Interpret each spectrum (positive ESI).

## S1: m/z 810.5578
pico 85.102 intens. 176 (C6H13+), pico 87.045 intens. 306 (C4H7O2+), pico 89.060 intens. 1000 (C4H9O2+), pico 90.063 intens. 47, pico 91.055 intens. 24, pico 93.070 intens. 29, pico 117.091 intens. 31, pico 119.085 intens. 27, pico 121.065 intens. 125 (C8H9O+), pico 131.070 intens. 110 (C6H11O3+), pico 133.086 intens. 668, pico 134.089 intens. 42, pico 135.080 intens. 40, pico 147.080 intens. 92 (C10H11O+), pico 149.096 intens. 58 (C10H13O+), pico 163.112 intens. 37, pico 165.091 intens. 68 (C10H13O2+), pico 175.097 intens. 70 (C8H15O4+), pico 177.112 intens. 208 (C8H17O4+), pico 191.107 intens. 31, pico 193.122 intens. 25, pico 209.117 intens. 26, pico 211.133 intens. 22, pico 221.138 intens. 36, pico 247.205 intens. 193 (C17H27O+), pico 248.208 intens. 40, pico 255.159 intens. 23, pico 273.220 intens. 28, pico 291.231 intens. 245 (C19H31O2+), pico 292.235 intens. 57, pico 317.247 intens. 20, pico 335.257 intens. 37, pico 447.346 intens. 44, pico 793.530 intens. 33, pico 794.534 intens. 22, pico 810.559 intens. 118 (C41H80NO14+ precursor)
Call: [M+NH4]+ of C41H76O14; a weak lead is CCCCCCCCCc1ccc(OCCOCCOCCOCCOCCOCCOCCOCCOCCOCCOCCOCCOCCO)cc1 or something close to it. Likely class: Phenol ethers. Confidence 0.52. It comes off at 5.4 min.
Ranked candidates for C41H76O14 [M+NH4]+: CCCCCCCCCc1ccc(OCCOCCOCCOCCOCCOCCOCCOCCOCCOCCOCCOCCOCCO)cc1 0.23; CCCCCCC(C)(C)c1ccc(OCCOCCOCCOCCOCCOCCOCCOCCOCCOCCOCCOCCOCCO)cc1 0.05; CCC(C)CCC(CC)c1ccc(OCCOCCOCCOCCOCCOCCOCCOCCOCCOCCOCCOCCOCCO)cc1 0.05; CCCCCC(C)(CC)c1ccc(OCCOCCOCCOCCOCCOCCOCCOCCOCCOCCOCCOCCOCCO)cc1 0.03; something else 0.64

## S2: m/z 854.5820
pico 81.070 intens. 40 (C6H9+), pico 85.102 intens. 171 (C6H13+), pico 87.045 intens. 302 (C4H7O2+), pico 89.060 intens. 1000 (C4H9O2+), pico 90.063 intens. 47, pico 91.056 intens. 33, pico 93.070 intens. 40 (C7H9+), pico 95.086 intens. 36, pico 105.070 intens. 36, pico 107.087 intens. 42, pico 117.091 intens. 43 (C6H13O2+), pico 119.087 intens. 33, pico 121.065 intens. 127 (C8H9O+), pico 125.096 intens. 37, pico 131.070 intens. 122 (C6H11O3+), pico 133.086 intens. 725, pico 134.089 intens. 32, pico 135.080 intens. 65 (C9H11O+), pico 147.080 intens. 100 (C10H11O+), pico 149.096 intens. 78 (C10H13O+), pico 163.114 intens. 57, pico 165.093 intens. 73, pico 175.099 intens. 70, pico 177.112 intens. 187 (C8H17O4+), pico 191.107 intens. 34, pico 193.122 intens. 32, pico 221.141 intens. 33, pico 247.205 intens. 185 (C17H27O+), pico 248.213 intens. 43, pico 273.225 intens. 32, pico 291.231 intens. 238 (C19H31O2+), pico 292.234 intens. 42, pico 298.346 intens. 58 (C20H44N+), pico 335.259 intens. 39, pico 447.346 intens. 48 (C28H47O4+), pico 854.588 intens. 185 (C43H84NO15+ precursor)
Call: [M+NH4]+ of C43H80O15; a weak lead is CCCCCCCCCc1ccc(OCCOCCOCCOCCOCCOCCOCCOCCOCCOCCOCCOCCOCCOCCO)cc1 or something close to it. Confidence 0.52. It comes off at 5.4 min.
Ranked candidates for C43H80O15 [M+NH4]+: CCCCCCCCCc1ccc(OCCOCCOCCOCCOCCOCCOCCOCCOCCOCCOCCOCCOCCOCCO)cc1 0.33; CCC(C)CCC(CC)c1ccc(OCCOCCOCCOCCOCCOCCOCCOCCOCCOCCOCCOCCOCCOCCO)cc1 0.06; CCCCCCC(C)(C)c1ccc(OCCOCCOCCOCCOCCOCCOCCOCCOCCOCCOCCOCCOCCOCCO)cc1 0.04; something else 0.57

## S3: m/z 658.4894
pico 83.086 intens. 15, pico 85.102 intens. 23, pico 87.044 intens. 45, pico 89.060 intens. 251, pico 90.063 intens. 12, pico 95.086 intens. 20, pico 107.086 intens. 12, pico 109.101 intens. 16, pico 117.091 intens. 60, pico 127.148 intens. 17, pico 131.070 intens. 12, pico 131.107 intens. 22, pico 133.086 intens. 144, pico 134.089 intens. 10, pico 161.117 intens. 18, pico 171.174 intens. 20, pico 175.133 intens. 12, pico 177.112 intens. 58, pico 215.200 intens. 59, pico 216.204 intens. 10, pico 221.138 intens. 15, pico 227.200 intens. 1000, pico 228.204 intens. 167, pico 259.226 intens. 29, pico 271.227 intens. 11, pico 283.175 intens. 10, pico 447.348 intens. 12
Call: Formula candidates: C36H68NO9+ 0.39. By mass alone: 117.091 C6H13O2+, 89.060 C4H9O2+. Commonly read as 89.060 (polyethylene glycol unit), though other structures fit. It comes off at 5.4 min.

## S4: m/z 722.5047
pico 85.102 intens. 187 (C6H13+), pico 87.045 intens. 241 (C4H7O2+), pico 89.060 intens. 1000 (C4H9O2+), pico 90.063 intens. 46, pico 93.070 intens. 24, pico 117.091 intens. 26, pico 121.065 intens. 132 (C8H9O+), pico 131.070 intens. 91 (C6H11O3+), pico 133.086 intens. 677, pico 134.089 intens. 45, pico 135.080 intens. 39, pico 147.080 intens. 94 (C10H11O+), pico 149.096 intens. 57 (C10H13O+), pico 163.112 intens. 39, pico 165.091 intens. 80 (C10H13O2+), pico 167.107 intens. 21, pico 175.097 intens. 52 (C8H15O4+), pico 177.112 intens. 199 (C8H17O4+), pico 184.073 intens. 70, pico 191.106 intens. 30, pico 193.122 intens. 23, pico 209.117 intens. 32, pico 211.132 intens. 24, pico 221.138 intens. 39, pico 235.132 intens. 23, pico 247.205 intens. 208 (C17H27O+), pico 248.209 intens. 42, pico 273.220 intens. 28, pico 291.231 intens. 255 (C19H31O2+), pico 292.235 intens. 60, pico 317.247 intens. 18, pico 335.258 intens. 41 (C21H35O3+), pico 447.347 intens. 34, pico 705.478 intens. 48 (C37H69O12+ loss of NH3), pico 706.481 intens. 27, pico 722.509 intens. 66 (C37H72NO12+ precursor)
Call: [M+NH4]+ of C37H68O12; a weak lead is CCCCCCCCCc1ccc(OCCOCCOCCOCCOCCOCCOCCOCCOCCOCCOCCO)cc1 or something close to it. Confidence 0.52. It comes off at 5.4 min.
Ranked candidates for C37H68O12 [M+NH4]+: CCCCCCCCCc1ccc(OCCOCCOCCOCCOCCOCCOCCOCCOCCOCCOCCO)cc1 0.34; CCCCCCC(C)(C)c1ccc(OCCOCCOCCOCCOCCOCCOCCOCCOCCOCCOCCO)cc1 0.09; CCC(C)CCC(CC)c1ccc(OCCOCCOCCOCCOCCOCCOCCOCCOCCOCCOCCO)cc1 0.04; something else 0.53

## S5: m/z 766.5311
pico 85.102 intens. 184 (C6H13+), pico 87.045 intens. 283 (C4H7O2+), pico 89.060 intens. 1000 (C4H9O2+), pico 90.063 intens. 46, pico 93.070 intens. 30, pico 107.086 intens. 24, pico 117.091 intens. 31, pico 119.086 intens. 24, pico 121.065 intens. 132 (C8H9O+), pico 131.070 intens. 101 (C6H11O3+), pico 133.086 intens. 707, pico 134.089 intens. 48, pico 135.080 intens. 36, pico 147.080 intens. 102 (C10H11O+), pico 149.096 intens. 62 (C10H13O+), pico 163.112 intens. 43 (C11H15O+), pico 165.091 intens. 74 (C10H13O2+), pico 167.107 intens. 24, pico 175.097 intens. 66 (C8H15O4+), pico 177.112 intens. 222 (C8H17O4+), pico 191.106 intens. 32, pico 193.122 intens. 26, pico 209.117 intens. 26, pico 211.133 intens. 26, pico 221.137 intens. 35, pico 235.132 intens. 24, pico 247.205 intens. 222 (C17H27O+), pico 248.209 intens. 42, pico 273.221 intens. 30, pico 291.231 intens. 254 (C19H31O2+), pico 292.235 intens. 58, pico 335.257 intens. 47 (C21H35O3+), pico 447.346 intens. 43, pico 749.505 intens. 44 (C39H73O13+ loss of NH3), pico 750.506 intens. 24, pico 766.535 intens. 143 (C39H76NO13+ precursor)
Call: [M+NH4]+ of C39H72O13; a weak lead is CCCCCCCCCc1ccc(OCCOCCOCCOCCOCCOCCOCCOCCOCCOCCOCCOCCO)cc1 or something close to it. Confidence 0.52. It comes off at 5.4 min.
Ranked candidates for C39H72O13 [M+NH4]+: CCCCCCCCCc1ccc(OCCOCCOCCOCCOCCOCCOCCOCCOCCOCCOCCOCCO)cc1 0.33; CCCCCCC(C)(C)c1ccc(OCCOCCOCCOCCOCCOCCOCCOCCOCCOCCOCCOCCO)cc1 0.04; something else 0.63

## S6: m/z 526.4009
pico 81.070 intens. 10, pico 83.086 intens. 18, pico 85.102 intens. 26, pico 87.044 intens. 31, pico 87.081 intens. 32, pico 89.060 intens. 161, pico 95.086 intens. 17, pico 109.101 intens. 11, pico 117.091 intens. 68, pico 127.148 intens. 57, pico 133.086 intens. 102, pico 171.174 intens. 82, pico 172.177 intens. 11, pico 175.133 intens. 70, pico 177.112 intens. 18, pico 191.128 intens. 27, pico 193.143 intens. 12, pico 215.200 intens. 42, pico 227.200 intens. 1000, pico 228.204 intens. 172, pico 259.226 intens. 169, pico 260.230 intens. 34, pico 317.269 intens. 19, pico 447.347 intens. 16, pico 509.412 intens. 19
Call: By mass alone: 127.148 C9H19+, 117.091 C6H13O2+, 89.060 C4H9O2+. Commonly read as 89.060 (polyethylene glycol unit), though other structures fit. It comes off at 5.4 min.

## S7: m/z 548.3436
pico 83.086 intens. 27, pico 85.102 intens. 163 (C6H13+), pico 87.045 intens. 36, pico 89.060 intens. 1000 (C4H9O2+), pico 90.063 intens. 45, pico 97.102 intens. 58 (C7H13+), pico 99.117 intens. 30, pico 107.071 intens. 27, pico 111.117 intens. 33, pico 113.133 intens. 20, pico 117.091 intens. 37, pico 125.096 intens. 39, pico 127.112 intens. 17, pico 133.086 intens. 563, pico 134.089 intens. 36, pico 169.195 intens. 20, pico 177.112 intens. 194 (C8H17O4+), pico 178.115 intens. 21, pico 189.112 intens. 34, pico 195.122 intens. 23, pico 221.138 intens. 23, pico 227.127 intens. 27, pico 239.149 intens. 25, pico 257.247 intens. 97 (C16H33O2+), pico 258.250 intens. 21, pico 283.175 intens. 147 (C12H27O7+), pico 284.178 intens. 24, pico 301.273 intens. 36, pico 371.242 intens. 22, pico 387.237 intens. 17, pico 447.346 intens. 29, pico 451.362 intens. 567 (C24H51O7+ loss of H3NO3S), pico 452.366 intens. 181, pico 453.368 intens. 28, pico 468.389 intens. 70, pico 469.392 intens. 23
Call: [M+NH4]+ of C24H50O10S; a weak lead is CCCCCCCCCCCCOCCOCCOCCOCCOCCOCCOS(=O)(=O)O or something close to it. Confidence 0.69. It comes off at 5.4 min.
Ranked candidates for C24H50O10S [M+NH4]+: CCCCCCCCCCCCOCCOCCOCCOCCOCCOCCOS(=O)(=O)O 0.69; something else 0.31

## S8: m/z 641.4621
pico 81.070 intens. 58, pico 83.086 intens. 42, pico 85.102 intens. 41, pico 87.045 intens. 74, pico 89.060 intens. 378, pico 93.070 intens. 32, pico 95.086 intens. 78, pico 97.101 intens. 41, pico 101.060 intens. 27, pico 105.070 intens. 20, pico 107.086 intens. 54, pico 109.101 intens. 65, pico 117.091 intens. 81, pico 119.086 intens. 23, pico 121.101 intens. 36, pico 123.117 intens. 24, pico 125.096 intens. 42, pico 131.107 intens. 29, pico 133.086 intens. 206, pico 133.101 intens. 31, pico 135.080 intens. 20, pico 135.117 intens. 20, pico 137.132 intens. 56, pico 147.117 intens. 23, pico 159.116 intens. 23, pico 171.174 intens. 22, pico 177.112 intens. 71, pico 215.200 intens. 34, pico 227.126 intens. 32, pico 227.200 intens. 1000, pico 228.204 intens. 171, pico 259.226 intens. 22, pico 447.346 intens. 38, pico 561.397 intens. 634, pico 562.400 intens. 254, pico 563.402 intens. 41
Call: By mass alone: 137.132 C10H17+, 117.091 C6H13O2+, 109.101 C8H13+, 107.086 C8H11+, 95.086 C7H11+, 89.060 C4H9O2+, 87.045 C4H7O2+, 81.070 C6H9+. Commonly read as 89.060 (polyethylene glycol unit), though other structures fit. It comes off at 5.4 min.

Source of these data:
Source given for the study: environmental samples
Mass spectrometer: Q Exactive
Sample: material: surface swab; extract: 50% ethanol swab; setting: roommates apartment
Dataset: MS Human Habitat Group 4
